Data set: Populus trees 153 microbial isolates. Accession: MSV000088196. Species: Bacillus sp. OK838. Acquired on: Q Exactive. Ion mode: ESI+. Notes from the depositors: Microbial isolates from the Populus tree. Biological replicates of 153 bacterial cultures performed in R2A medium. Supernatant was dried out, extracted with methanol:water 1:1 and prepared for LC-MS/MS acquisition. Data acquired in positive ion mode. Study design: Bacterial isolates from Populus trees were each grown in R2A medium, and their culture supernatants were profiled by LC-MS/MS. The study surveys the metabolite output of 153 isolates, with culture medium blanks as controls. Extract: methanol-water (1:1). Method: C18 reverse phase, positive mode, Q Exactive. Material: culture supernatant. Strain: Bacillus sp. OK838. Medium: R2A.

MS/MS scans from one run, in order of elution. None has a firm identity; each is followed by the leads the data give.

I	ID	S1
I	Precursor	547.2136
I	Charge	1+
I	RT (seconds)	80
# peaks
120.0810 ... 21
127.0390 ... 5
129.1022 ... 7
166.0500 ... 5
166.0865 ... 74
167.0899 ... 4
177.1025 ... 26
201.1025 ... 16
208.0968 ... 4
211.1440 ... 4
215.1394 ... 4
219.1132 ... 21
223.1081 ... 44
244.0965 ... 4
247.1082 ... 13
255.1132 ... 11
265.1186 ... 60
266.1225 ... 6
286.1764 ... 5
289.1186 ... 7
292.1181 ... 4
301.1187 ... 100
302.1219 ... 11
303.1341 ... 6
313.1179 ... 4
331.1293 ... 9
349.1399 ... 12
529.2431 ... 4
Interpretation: Losses from the precursor: C12H20O10 to 223.1081. Small ions: 120.0810 C8H10N+. Possible markers: 120.0810 (phenylalanine immonium).

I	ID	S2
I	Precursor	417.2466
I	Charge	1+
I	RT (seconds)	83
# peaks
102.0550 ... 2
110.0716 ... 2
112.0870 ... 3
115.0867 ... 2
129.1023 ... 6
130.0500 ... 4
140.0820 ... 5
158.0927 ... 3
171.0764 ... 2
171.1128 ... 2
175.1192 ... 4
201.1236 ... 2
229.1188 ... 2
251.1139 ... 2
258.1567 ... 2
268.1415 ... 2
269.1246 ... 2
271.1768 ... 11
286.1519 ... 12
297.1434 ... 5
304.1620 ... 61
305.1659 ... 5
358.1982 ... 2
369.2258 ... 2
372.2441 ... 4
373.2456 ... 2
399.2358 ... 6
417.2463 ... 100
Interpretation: Best ion formula, uncertain: C17H33N6O6+.

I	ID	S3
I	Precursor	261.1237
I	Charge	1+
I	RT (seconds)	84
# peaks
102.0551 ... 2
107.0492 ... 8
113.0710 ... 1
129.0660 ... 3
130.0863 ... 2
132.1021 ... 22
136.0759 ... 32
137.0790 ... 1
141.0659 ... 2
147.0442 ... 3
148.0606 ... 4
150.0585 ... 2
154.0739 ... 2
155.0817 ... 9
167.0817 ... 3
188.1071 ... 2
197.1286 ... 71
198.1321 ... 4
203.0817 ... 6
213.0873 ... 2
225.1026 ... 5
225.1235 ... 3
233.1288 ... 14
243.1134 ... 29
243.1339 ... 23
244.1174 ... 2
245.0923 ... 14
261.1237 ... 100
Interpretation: Losses from the precursor: H2O to 243.1134, CO to 233.1288. The ion is C14H17N2O3+.

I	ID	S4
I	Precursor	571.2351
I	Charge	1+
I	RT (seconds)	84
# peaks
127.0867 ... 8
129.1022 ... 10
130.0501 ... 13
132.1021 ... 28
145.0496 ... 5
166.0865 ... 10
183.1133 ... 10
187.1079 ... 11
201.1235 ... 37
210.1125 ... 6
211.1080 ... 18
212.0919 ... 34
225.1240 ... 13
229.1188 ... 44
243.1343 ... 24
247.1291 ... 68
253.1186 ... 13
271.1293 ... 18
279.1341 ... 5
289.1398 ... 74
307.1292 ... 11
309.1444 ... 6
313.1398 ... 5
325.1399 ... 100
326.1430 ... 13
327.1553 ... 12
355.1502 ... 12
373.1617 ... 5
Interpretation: Losses from the precursor: C12H20O10 to 247.1291. C22H39N2O15+; most likely C22H38N2O15 as [M+H]+. No structure assigned.

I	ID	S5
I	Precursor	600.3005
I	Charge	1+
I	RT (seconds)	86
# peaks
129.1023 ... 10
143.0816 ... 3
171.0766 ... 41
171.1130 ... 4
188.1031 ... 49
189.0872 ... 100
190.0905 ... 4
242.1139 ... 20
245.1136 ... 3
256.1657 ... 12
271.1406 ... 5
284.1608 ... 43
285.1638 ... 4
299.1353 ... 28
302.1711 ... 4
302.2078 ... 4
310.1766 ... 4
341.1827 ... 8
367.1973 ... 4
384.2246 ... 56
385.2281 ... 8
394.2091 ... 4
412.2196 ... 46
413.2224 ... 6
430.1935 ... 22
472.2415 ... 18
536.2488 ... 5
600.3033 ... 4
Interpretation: Small ions: 171.0766 C7H11N2O3+.

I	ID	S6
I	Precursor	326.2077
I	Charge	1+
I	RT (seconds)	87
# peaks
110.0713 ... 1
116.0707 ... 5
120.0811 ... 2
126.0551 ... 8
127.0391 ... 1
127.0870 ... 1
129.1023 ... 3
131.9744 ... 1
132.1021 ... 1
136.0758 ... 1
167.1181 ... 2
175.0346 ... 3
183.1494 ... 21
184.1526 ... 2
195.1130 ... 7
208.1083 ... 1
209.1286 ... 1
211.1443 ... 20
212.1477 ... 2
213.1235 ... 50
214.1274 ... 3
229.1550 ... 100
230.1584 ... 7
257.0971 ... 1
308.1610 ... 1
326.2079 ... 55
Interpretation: Tentatively Pro-Pro-Ile, CCC(C)C(NC(=O)C1CCCN1C(=O)C1CCCN1)C(=O)O or a related isomer (C16H27N3O4, [M+H]+). Class: Polypeptides.
Structure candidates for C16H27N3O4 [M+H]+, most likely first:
Pro-Ile-Pro, CCC(C)C(NC(=O)C1CCCN1)C(=O)N1CCCC1C(=O)O, p=20%
Pro-Pro-Ile, CCC(C)C(NC(=O)C1CCCN1C(=O)C1CCCN1)C(=O)O, p=11%
Pro-Leu-Pro, CC(C)CC(NC(=O)C1CCCN1)C(=O)N1CCCC1C(=O)O, p=8%
Pro-Pro-Leu, CC(C)CC(NC(=O)C1CCCN1C(=O)C1CCCN1)C(=O)O, p=5%
not listed, p=56%

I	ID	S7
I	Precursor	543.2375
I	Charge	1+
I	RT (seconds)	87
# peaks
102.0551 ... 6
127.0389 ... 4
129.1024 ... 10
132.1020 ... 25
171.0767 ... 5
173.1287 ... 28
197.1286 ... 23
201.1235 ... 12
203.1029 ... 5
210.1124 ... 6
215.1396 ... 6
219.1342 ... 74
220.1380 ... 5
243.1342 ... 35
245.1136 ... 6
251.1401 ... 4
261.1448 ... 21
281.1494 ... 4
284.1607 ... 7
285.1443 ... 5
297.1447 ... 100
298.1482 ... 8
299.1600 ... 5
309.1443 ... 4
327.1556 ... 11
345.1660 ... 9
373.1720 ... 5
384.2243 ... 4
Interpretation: Best ion formula, uncertain: C21H39N2O14+.

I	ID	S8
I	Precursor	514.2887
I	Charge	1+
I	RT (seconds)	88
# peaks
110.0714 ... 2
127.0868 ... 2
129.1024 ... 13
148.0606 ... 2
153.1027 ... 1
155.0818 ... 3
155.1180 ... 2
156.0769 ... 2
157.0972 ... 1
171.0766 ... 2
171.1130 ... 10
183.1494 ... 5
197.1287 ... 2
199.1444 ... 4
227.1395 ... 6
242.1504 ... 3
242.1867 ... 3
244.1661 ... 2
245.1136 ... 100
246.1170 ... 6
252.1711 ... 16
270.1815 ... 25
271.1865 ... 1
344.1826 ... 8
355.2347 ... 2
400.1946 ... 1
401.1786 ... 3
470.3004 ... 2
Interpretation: C23H40N5O8+; most likely C23H39N5O8 as [M+H]+. No structure assigned.

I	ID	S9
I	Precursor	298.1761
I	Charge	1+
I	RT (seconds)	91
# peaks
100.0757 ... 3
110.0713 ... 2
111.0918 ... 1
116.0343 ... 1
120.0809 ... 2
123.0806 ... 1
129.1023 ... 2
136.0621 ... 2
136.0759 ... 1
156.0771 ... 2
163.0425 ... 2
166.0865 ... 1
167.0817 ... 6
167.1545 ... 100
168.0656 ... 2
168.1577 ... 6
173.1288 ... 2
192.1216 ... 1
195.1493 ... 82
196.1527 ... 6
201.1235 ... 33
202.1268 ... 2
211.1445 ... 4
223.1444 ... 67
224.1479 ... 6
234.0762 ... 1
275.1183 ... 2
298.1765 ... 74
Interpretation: Losses from the precursor: C2H5NO2 to 223.1444. Best ion formula, uncertain: C14H24N3O4+.

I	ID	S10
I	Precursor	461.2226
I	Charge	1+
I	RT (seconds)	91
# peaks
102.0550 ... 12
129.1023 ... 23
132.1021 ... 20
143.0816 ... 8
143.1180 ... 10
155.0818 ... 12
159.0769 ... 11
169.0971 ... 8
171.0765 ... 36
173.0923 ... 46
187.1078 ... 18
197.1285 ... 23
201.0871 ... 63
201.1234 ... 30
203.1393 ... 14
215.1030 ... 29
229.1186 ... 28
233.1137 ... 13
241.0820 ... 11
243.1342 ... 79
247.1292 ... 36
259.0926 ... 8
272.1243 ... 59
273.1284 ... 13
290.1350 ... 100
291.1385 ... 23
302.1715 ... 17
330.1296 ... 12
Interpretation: Small ions: 173.0923 C7H13N2O3+, 171.0765 C7H11N2O3+, 132.1021 C6H14NO2+.

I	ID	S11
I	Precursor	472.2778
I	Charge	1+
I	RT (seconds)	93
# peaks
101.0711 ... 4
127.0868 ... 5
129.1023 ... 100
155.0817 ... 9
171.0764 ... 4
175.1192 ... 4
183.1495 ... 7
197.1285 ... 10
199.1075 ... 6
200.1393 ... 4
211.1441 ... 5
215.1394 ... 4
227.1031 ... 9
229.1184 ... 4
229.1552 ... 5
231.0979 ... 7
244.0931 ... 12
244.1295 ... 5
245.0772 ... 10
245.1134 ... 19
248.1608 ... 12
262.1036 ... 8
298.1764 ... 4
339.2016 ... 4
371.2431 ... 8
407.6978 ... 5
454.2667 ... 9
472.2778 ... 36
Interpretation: C21H38N5O7+; most likely C21H37N5O7 as [M+H]+. No structure assigned.

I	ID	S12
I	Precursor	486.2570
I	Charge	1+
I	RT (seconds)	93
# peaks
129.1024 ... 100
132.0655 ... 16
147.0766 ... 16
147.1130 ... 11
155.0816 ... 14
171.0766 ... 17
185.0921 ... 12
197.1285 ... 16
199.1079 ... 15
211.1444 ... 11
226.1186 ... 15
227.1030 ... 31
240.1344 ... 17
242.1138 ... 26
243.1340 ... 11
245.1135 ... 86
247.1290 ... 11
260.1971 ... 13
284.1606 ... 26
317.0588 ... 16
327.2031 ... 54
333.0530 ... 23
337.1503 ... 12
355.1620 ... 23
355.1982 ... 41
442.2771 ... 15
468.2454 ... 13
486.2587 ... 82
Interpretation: Losses from the precursor: H2O to 468.2454. Best ion formula, uncertain: C21H36N5O8+. Another ion of the same compound would help confirm this.

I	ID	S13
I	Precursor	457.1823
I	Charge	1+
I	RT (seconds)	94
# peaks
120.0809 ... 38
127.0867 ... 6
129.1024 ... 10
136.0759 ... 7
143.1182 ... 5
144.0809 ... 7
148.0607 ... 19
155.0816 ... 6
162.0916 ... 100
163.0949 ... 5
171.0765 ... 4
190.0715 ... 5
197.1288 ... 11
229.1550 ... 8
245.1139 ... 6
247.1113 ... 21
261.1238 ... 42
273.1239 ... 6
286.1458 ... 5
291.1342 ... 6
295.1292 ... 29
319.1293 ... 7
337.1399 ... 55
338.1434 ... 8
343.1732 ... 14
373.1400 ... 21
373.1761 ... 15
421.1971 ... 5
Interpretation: Losses from the precursor: C6H10O5 to 295.1292. Best ion formula, uncertain: C20H29N2O10+.

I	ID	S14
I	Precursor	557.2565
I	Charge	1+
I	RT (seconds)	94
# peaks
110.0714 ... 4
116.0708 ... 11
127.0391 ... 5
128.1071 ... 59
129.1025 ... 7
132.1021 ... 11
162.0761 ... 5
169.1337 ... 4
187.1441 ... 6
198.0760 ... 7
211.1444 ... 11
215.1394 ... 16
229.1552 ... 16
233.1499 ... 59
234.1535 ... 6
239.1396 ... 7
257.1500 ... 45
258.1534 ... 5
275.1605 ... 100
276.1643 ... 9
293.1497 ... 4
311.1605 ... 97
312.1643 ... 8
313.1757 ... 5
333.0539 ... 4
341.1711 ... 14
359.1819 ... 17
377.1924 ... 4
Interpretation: Losses from the precursor: C12H20O10 to 233.1499. Small ions: 132.1021 C6H14NO2+, 128.1071 C7H14NO+, 116.0708 C5H10NO2+.

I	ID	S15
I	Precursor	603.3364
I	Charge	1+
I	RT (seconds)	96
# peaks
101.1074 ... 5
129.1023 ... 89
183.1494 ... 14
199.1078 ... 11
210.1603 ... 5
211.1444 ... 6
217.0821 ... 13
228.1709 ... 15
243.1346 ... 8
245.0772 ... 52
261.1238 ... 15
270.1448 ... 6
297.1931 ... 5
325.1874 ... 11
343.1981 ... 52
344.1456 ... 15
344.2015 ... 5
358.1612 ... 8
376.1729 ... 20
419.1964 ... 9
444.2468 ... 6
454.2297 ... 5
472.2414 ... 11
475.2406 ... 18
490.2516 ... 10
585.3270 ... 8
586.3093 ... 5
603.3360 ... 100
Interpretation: C26H47N6O10+; most likely C26H46N6O10 as [M+H]+. No structure assigned.

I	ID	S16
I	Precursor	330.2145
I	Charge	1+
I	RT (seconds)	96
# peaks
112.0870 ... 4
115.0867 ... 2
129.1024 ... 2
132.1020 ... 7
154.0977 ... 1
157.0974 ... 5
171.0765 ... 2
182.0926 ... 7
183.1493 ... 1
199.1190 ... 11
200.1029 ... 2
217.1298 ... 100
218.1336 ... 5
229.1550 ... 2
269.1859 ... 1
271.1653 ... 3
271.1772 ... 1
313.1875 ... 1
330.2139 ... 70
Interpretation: Best ion formula, uncertain: C14H28N5O4+.

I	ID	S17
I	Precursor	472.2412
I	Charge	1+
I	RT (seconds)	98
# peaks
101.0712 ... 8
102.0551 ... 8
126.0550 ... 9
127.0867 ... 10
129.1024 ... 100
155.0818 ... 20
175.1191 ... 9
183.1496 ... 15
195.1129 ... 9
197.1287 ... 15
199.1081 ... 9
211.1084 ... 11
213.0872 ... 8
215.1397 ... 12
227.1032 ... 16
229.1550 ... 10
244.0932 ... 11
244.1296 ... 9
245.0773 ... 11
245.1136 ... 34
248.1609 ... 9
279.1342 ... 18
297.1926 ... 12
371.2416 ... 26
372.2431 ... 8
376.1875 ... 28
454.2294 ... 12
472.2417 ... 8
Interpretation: Best ion formula, uncertain: C20H34N5O8+. A better scan would help confirm this.

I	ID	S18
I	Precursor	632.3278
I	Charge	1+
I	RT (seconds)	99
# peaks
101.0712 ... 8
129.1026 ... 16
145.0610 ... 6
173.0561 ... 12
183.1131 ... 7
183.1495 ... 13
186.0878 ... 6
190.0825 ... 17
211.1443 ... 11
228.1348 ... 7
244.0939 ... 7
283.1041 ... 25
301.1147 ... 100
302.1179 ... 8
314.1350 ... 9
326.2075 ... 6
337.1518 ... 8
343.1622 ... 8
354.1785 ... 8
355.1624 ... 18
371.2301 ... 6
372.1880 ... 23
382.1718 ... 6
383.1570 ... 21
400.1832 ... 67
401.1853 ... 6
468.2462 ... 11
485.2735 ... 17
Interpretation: C26H46N7O11+; most likely C26H45N7O11 as [M+H]+. No structure assigned.

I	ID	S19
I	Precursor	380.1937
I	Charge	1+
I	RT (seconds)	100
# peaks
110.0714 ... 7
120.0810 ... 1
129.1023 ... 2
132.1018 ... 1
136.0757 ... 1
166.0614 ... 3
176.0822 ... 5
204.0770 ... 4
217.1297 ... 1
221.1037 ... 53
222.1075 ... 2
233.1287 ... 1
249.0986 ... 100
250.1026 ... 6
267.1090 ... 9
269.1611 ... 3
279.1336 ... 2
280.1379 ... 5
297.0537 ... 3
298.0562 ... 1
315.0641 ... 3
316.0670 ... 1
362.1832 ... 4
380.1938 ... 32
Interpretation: C17H26N5O5+; most likely C17H25N5O5 as [M+H]+. No structure assigned. Class: Polypeptides.
